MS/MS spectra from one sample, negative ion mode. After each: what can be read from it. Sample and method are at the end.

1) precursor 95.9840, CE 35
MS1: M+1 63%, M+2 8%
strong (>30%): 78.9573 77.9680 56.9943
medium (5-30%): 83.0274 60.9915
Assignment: Likely inorganic or metal-containing ion. (p = 0.80). RT = 1133 s

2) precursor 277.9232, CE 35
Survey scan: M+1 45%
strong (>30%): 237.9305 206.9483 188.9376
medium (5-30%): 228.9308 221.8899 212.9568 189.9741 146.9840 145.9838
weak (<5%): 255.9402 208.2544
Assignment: Likely inorganic or metal-containing ion. (p = 0.80). RT = 1133 s

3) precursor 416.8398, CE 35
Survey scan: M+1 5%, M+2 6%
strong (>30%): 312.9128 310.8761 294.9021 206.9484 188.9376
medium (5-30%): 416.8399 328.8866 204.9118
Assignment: Likely inorganic or metal-containing ion. (p = 0.80). RT = 1136 s

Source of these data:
Sample origin: Mus musculus
Mass spectrometer: Thermo Q Exactive Orbitrap
Treatment: 13C-glucose infusion of dam for 3 hours
Material: fetal heart
Health: diabetic pregnancy (hyperglycemic)
Time: embryonic day 10
Genotype: Akita diabetic dam
Project: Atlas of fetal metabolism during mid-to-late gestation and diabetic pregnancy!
